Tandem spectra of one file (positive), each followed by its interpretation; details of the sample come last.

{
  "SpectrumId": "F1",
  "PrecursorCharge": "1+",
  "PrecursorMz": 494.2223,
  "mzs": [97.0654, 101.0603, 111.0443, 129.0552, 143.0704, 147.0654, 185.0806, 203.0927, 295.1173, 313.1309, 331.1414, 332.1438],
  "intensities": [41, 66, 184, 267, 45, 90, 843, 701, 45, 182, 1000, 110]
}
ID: Ion formula C21H36NO12+; adduct and structure open. tR 10.7 min. Collision energy 30.
Annotated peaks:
  203.0927: C9H15O5+
  185.0806: C9H13O4+
  147.0654: C6H11O4+
  143.0704: C7H11O3+
  129.0552: C6H9O3+
  111.0443: C6H7O2+
  101.0603: C5H9O2+
  97.0654: C6H9O+

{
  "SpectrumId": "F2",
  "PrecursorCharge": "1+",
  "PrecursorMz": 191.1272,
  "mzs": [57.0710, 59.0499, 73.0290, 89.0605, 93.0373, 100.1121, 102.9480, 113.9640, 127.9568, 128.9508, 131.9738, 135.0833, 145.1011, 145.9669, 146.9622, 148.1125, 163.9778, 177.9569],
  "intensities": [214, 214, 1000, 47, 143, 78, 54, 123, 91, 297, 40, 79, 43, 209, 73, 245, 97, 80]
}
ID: Likely formula C9H18O4 ([M+H]+, ion C9H19O4+). tR 10.7 min. Collision energy 30.
Annotated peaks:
  89.0605: C4H9O2+
  73.0290: C3H5O2+
  59.0499: C3H7O+
  57.0710: C4H9+

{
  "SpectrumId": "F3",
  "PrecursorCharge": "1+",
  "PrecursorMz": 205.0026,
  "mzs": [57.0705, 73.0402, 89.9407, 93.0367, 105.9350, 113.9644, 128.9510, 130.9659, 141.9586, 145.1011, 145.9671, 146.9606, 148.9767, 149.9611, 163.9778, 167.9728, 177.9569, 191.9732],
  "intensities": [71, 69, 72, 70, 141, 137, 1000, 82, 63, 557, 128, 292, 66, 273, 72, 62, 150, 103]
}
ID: Likely inorganic or metal-containing ion. tR 10.7 min. Collision energy 30.

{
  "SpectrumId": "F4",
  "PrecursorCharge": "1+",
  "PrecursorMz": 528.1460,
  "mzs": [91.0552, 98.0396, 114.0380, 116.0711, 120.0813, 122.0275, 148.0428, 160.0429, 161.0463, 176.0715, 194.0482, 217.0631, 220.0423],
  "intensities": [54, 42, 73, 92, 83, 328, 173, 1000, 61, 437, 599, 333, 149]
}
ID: Fragments with one fitting formula: 120.0813 C8H10N+, 116.0711 C5H10NO2+. tR 10.7 min. Collision energy 30.

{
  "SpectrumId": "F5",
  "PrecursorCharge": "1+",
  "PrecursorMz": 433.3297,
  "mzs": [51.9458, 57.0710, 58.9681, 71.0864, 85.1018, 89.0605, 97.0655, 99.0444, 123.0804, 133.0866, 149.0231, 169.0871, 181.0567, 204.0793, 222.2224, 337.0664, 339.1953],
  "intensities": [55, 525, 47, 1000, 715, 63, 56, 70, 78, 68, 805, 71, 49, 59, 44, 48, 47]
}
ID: Likely formula C27H44O4 ([M+H]+, ion C27H45O4+). tR 10.7 min. Collision energy 30.
Annotated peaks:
  169.0871: C9H13O3+
  149.0231: C8H5O3+
  123.0804: C8H11O+
  99.0444: C5H7O2+
  97.0655: C6H9O+
  85.1018: C6H13+
  71.0864: C5H11+
  57.0710: C4H9+
Chance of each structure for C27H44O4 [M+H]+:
  CC(C)CCCCCCCOC(=O)c1ccccc1C(=O)OCCCCCCC(C)C: 14%
  2-O-decyl 1-O-nonyl benzene-1,2-dicarboxylate, CCCCCCCCCCOC(=O)c1ccccc1C(=O)OCCCCCCCCC: 9%
  other: 77%

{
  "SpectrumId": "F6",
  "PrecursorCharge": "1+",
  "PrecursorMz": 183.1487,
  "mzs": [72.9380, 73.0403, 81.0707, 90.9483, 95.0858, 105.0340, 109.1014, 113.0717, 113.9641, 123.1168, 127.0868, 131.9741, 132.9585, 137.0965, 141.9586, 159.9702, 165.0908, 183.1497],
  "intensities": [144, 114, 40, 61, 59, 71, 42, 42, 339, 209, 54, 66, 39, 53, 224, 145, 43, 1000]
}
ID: Ion formula probably C10H19N2O+. tR 10.7 min. Collision energy 30.

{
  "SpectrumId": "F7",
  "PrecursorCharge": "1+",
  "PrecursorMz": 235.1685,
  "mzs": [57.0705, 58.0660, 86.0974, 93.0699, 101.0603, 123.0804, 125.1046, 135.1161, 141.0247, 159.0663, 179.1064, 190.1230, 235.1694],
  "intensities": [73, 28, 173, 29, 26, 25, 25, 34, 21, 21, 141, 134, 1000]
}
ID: Precursor loses C4H8 to 179.1064. Fragments with one fitting formula: 123.0804 C8H11O+, 101.0603 C5H9O2+, 93.0699 C7H9+, 57.0705 C4H9+. tR 10.7 min. Collision energy 30.

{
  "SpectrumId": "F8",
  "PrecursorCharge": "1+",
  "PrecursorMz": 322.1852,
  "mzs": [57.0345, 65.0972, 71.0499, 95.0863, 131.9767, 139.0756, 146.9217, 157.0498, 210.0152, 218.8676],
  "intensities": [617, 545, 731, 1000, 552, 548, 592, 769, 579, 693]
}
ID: Ion formula probably C14H28NO7+. A better scan would help confirm this. tR 10.8 min. Collision energy 30.
Annotated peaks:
  157.0498: C7H9O4+
  139.0756: C8H11O2+
  95.0863: C7H11+
  71.0499: C4H7O+
  57.0345: C3H5O+

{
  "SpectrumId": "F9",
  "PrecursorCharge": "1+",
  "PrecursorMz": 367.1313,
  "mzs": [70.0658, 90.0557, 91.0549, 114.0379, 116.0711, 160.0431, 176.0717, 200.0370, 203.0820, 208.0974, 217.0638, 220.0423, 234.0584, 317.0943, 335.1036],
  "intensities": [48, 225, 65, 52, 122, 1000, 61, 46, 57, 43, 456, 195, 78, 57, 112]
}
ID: [M+H]+ of C17H22N2O5S, probably COC(=O)C(NC(=O)Cc1ccccc1)C1NC(C(=O)O)C(C)(C)S1. tR 10.8 min. Collision energy 30.
Annotated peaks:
  234.0584: C12H12NO2S+
  208.0974: C11H14NO3+
  203.0820: C11H11N2O2+
  176.0717: C10H10NO2+
  160.0431: C6H10NO2S+
  116.0711: C5H10NO2+
  114.0379: C5H8NS+
  91.0549: C7H7+ benzyl/tropylium
  90.0557: C3H8NO2+
  70.0658: C4H8N+
Chance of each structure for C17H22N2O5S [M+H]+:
  COC(=O)C(NC(=O)Cc1ccccc1)C1NC(C(=O)O)C(C)(C)S1: 72%
  other: 28%

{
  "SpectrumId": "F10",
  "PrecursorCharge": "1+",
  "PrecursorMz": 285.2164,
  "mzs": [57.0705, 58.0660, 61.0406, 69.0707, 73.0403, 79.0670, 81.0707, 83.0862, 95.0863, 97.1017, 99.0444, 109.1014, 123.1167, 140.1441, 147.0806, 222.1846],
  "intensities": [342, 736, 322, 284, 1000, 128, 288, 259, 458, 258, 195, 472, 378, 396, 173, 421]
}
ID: Fragments with one fitting formula: 140.1441 C9H18N+, 109.1014 C8H13+, 99.0444 C5H7O2+, 97.1017 C7H13+, 95.0863 C7H11+, 83.0862 C6H11+, 73.0403 C2H5N2O+, 57.0705 C4H9+. tR 10.8 min. Collision energy 30.

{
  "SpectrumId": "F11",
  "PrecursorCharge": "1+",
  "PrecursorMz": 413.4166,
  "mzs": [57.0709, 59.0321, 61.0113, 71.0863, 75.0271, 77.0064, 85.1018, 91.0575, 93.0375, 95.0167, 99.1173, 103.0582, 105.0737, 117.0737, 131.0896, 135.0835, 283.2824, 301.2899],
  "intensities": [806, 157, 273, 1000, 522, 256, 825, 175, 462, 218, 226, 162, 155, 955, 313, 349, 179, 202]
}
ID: Tentative formulas, best first: C27H57S+, score 0.09. Fragments with one fitting formula: 99.1173 C7H15+, 85.1018 C6H13+, 71.0863 C5H11+. tR 10.8 min. Collision energy 30.

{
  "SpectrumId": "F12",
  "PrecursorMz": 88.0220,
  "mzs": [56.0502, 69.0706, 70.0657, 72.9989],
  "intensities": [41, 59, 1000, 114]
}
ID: Unknown. tR 10.8 min. Collision energy 30.

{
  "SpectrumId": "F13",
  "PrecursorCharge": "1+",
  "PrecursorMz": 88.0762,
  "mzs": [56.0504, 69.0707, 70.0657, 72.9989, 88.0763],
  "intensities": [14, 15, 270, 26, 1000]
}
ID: Ion formula C4H10NO+; adduct and structure open. tR 10.8 min. Collision energy 30.
Annotated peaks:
  88.0763: precursor
  70.0657: C4H8N+ (loss of H2O)
  56.0504: C3H6N+ (loss of CH4O)
Chance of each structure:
  Diethanolamine, OCCNCCO as [M+H-H2O]+: 28%
  1,2-dimethylaziridin-2-ol, CN1CC1(C)O as [M+H]+: 5%
  2-(1-Aziridinyl)ethanol, OCCN1CC1 as [M+H]+: 4%
  other: 63%

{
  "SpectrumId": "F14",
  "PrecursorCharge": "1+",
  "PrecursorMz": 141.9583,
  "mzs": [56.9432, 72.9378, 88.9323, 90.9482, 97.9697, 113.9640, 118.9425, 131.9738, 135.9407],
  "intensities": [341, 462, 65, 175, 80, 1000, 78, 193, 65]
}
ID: Likely inorganic or metal-containing ion. tR 10.8 min. Collision energy 30.

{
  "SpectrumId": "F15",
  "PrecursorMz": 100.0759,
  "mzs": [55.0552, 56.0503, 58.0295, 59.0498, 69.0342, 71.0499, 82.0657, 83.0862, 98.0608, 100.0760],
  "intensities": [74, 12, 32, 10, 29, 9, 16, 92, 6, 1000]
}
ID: Ion formula probably C5H10NO+. tR 10.8 min. Collision energy 30.
Annotated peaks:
  100.0760: precursor
  82.0657: C5H8N+ (loss of H2O)
  71.0499: C4H7O+ (loss of CH3N)
  69.0342: C4H5O+ (loss of CH5N)
  59.0498: C3H7O+ (loss of C2H3N)
  58.0295: C2H4NO+ (loss of C3H6)
  56.0503: C3H6N+ (loss of C2H4O)
  55.0552: C4H7+ (loss of CH3NO)

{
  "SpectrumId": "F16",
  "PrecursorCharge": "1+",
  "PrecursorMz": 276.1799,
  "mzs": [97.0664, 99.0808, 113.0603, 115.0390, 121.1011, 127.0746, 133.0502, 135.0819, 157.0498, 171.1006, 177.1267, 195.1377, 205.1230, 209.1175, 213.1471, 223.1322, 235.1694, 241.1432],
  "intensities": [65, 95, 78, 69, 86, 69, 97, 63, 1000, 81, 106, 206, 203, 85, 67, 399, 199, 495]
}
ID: Ion formula C13H26NO5+; adduct and structure open. A better scan would help confirm this. tR 10.8 min. Collision energy 30.

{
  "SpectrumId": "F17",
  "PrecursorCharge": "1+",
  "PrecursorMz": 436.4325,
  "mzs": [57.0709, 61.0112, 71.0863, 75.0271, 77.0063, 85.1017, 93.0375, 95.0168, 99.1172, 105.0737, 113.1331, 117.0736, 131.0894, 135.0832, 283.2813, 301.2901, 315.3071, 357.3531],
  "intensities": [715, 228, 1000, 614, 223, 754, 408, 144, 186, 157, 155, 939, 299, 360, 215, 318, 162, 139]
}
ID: Fragments with one fitting formula: 113.1331 C8H17+, 99.1172 C7H15+, 85.1017 C6H13+, 71.0863 C5H11+. tR 10.8 min. Collision energy 30.

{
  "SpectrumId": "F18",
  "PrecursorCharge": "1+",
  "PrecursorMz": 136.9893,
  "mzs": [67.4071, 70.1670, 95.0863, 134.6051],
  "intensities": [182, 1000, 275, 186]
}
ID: Likely iron adduct ion: FeC2H9O3+. A better scan would help confirm this. tR 10.8 min. Collision energy 30.

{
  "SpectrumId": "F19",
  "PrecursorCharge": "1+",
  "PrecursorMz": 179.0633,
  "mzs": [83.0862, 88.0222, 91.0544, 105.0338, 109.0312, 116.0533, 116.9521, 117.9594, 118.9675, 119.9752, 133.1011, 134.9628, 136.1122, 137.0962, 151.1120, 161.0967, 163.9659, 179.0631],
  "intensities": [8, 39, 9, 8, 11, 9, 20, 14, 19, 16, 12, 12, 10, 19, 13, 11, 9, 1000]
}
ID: Fragments with one fitting formula: 91.0544 C7H7+. Commonly read as 91.0544 (benzyl or tropylium), though other structures fit. tR 10.9 min. Collision energy 30.

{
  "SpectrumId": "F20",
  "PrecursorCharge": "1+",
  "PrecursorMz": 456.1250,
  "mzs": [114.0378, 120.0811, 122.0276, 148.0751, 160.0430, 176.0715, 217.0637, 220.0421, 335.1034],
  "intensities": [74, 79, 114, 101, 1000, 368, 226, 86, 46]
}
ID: Tentatively benzylpenicilloyl-cysteine, CC1(C)SC(C(NC(=O)Cc2ccccc2)C(=O)NC(CS)C(=O)O)NC1C(=O)O or a related isomer (C19H25N3O6S2, [M+H]+). Likely class: Carboxylic acids and derivatives. tR 10.9 min. Collision energy 30.
Annotated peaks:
  176.0715: C10H10NO2+
  160.0430: C6H10NO2S+
  122.0276: C3H8NO2S+
  120.0811: C8H10N+
  114.0378: C5H8NS+
Chance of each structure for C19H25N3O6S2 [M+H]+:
  benzylpenicilloyl-cysteine, CC1(C)SC(C(NC(=O)Cc2ccccc2)C(=O)NC(CS)C(=O)O)NC1C(=O)O: 61%
  other: 39%

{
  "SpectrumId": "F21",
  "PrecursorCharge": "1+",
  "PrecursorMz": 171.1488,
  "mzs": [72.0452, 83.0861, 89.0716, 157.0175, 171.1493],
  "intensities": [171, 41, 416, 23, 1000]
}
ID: Tentatively 3-Cyclohexyl-1,1-dimethylurea, CN(C)C(=O)NC1CCCCC1 (C9H18N2O, [M+H]+). tR 10.9 min. Collision energy 30.
Annotated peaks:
  171.1493: precursor
  89.0716: C3H9N2O+ (loss of C6H10)
  83.0861: C6H11+ (loss of C3H8N2O)
  72.0452: C3H6NO+ (loss of C6H13N)
Chance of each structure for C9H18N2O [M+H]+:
  3-Cyclohexyl-1,1-dimethylurea, CN(C)C(=O)NC1CCCCC1: 65%
  other: 35%

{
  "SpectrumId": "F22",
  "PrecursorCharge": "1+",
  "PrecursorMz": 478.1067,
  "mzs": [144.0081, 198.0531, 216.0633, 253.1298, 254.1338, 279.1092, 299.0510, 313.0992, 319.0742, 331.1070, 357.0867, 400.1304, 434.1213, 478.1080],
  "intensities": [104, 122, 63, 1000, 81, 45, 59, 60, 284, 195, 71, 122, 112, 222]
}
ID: Ion formula C19H25N3NaO6S2+; adduct and structure open. tR 10.9 min. Collision energy 30.

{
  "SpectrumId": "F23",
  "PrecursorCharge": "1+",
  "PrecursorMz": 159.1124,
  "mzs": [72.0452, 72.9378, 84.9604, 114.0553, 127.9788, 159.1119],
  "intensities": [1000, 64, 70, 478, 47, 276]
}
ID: Tentatively N,N-dimethylmorpholine-4-carboxamide, CN(C)C(=O)N1CCOCC1 (C7H14N2O2, [M+H]+). tR 10.9 min. Collision energy 30.
Annotated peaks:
  159.1119: precursor
  114.0553: C5H8NO2+ (loss of C2H7N)
  72.0452: C3H6NO+ (loss of C4H9NO)
Chance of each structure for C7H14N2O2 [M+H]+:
  N,N-dimethylmorpholine-4-carboxamide, CN(C)C(=O)N1CCOCC1: 55%
  other: 45%

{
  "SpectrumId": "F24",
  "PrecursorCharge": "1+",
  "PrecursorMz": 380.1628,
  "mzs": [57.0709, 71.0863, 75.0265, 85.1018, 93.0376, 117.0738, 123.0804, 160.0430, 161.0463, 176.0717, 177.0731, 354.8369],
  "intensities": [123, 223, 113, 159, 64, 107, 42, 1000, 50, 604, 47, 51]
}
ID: Tentative formulas, best first: C18H26N3O4S+, score 0.87. The first would be C18H25N3O4S as [M+H]+. If C18H26N3O4S+: main product ions: 176.0717 C10H10NO2+, 160.0430 C6H10NO2S+, 123.0804 C8H11O+, 117.0738 C6H13S+, 93.0376 C3H9OS+, 85.1018 C6H13+, 75.0265 C3H7S+, 71.0863 C5H11+, 57.0709 C4H9+. tR 10.9 min. Collision energy 30.

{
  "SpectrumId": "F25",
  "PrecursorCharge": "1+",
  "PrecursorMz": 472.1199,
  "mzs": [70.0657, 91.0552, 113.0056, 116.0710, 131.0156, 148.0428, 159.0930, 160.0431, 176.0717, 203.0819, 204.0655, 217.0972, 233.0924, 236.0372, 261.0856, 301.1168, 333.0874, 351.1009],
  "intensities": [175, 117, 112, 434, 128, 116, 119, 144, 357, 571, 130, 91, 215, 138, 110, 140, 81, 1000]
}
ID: Likely formula C19H25N3O7S2 ([M+H]+, ion C19H26N3O7S2+). tR 10.9 min. Collision energy 30.
Annotated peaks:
  233.0924: C12H13N2O3+
  217.0972: C12H13N2O2+
  204.0655: C11H10NO3+
  203.0819: C11H11N2O2+
  176.0717: C10H10NO2+
  160.0431: C6H10NO2S+
  159.0930: C10H11N2+
  148.0428: C5H10NO2S+
  116.0710: C5H10NO2+
  113.0056: C5H5OS+
  91.0552: C7H7+
  70.0657: C4H8N+
Chance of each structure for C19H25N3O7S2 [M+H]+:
  CC1(C)C(C(=O)O)NC(C(NC(=O)Cc2ccccc2)C(=O)NC(CS)C(=O)O)S1=O (in silico): 21%
  other: 79%

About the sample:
Sample origin: Homo sapiens
Acquired on: Agilent 6545 QTOF
Sample: extract: 80% methanol; strain: MDA-MB-231; material: breast cancer cells; genotype: control (empty vector); chromatography: Reversed phase; Agilent InfityLab Poroshell 120 SB-C18 (100 x 2.1mm, 2.7um)
Study: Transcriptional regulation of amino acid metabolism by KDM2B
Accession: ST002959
